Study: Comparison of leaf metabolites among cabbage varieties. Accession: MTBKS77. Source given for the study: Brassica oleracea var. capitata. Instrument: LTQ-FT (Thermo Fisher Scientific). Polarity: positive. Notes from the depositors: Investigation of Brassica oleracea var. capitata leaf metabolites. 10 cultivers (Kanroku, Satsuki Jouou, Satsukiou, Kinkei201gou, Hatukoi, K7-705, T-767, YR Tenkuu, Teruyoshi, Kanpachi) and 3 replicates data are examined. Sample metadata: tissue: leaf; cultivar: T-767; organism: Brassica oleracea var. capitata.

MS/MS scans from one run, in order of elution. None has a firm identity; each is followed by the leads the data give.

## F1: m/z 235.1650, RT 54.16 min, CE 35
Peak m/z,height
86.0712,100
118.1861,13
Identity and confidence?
Composition C10H23N2O4+; not identified further. This scan alone may not settle the call. The spectrum may be mixed.

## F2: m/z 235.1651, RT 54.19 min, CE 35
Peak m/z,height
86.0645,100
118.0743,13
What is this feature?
Composition C10H23N2O4+; not identified further. This scan alone may not settle the call. Some main peaks are unassigned, so the spectrum may be mixed. The spectrum may be mixed.

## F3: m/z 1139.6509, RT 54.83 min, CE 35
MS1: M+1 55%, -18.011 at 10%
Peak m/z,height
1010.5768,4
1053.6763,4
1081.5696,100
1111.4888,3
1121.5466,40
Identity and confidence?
[M+K]+ of C60H92N8O11; a weak lead is Aureobasidin A, CCC(C)C1NC(=O)C2CCCN2C(=O)C(Cc2ccccc2)N(C)C(=O)C(Cc2ccccc2)NC(=O)C(C(C)C)N(C)C(=O)C(C(C)CC)OC(=O)C(C(C)(C)O)N(C)C(=O)C(CC(C)C)NC(=O)C(C(C)C)N(C)C1=O or something close to it. This ion alone may not settle the call.
Fragment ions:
1081.5696: C56H82KN8O11+ (loss of C4H10)

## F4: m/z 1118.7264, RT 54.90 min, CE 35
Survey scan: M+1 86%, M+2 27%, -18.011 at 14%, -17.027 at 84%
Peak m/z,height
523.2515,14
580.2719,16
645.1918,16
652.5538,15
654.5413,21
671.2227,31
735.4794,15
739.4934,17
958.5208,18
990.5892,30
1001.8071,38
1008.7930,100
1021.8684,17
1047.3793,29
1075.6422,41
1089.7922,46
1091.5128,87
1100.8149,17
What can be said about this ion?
Ion formula probably C60H96N9O11+. This ion alone may not settle the call. Some main peaks are unassigned, so the spectrum may be mixed.

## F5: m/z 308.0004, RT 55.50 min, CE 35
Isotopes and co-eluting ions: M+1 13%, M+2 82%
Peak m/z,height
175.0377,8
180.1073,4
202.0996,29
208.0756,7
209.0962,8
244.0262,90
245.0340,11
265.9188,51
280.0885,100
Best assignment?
Likely inorganic or metal-containing ion. This scan alone may not settle the call.

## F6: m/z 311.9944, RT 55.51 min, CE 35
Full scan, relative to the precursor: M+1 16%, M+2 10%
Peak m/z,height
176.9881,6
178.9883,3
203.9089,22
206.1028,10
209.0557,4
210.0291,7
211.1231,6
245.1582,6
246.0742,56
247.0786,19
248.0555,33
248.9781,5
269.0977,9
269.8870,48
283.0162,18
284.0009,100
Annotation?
Likely inorganic or metal-containing ion. This scan alone may not settle the call.

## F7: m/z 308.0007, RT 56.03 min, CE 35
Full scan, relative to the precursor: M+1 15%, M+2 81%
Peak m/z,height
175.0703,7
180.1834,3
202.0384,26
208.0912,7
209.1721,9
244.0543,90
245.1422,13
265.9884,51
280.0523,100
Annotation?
Likely inorganic or metal-containing ion. This scan alone may not settle the call.

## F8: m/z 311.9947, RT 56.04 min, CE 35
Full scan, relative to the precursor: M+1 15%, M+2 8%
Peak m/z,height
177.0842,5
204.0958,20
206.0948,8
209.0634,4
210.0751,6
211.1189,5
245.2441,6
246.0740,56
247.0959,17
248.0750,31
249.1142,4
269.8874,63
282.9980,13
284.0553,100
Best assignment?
Likely inorganic or metal-containing ion. This scan alone may not settle the call.

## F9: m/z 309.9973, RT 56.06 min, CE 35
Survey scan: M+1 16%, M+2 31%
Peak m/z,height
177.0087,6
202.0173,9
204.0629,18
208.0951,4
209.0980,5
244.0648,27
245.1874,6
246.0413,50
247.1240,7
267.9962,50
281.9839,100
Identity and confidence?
Likely inorganic or metal-containing ion. This scan alone may not settle the call.

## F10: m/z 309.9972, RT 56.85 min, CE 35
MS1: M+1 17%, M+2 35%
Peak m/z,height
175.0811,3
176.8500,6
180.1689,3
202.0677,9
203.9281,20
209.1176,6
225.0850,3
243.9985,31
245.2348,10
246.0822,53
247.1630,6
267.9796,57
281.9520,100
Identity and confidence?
Likely inorganic or metal-containing ion. This scan alone may not settle the call.

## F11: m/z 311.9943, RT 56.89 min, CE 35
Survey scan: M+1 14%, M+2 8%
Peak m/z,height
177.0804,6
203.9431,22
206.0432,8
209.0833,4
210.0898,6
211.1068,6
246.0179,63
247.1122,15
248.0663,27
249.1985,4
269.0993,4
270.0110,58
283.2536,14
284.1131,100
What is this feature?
Likely metal adduct ion. This scan alone may not settle the call.

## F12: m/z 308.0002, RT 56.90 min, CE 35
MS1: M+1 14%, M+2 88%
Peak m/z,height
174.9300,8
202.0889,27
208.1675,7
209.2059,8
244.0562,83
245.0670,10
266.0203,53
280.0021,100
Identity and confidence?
Likely inorganic or metal-containing ion. This scan alone may not settle the call.
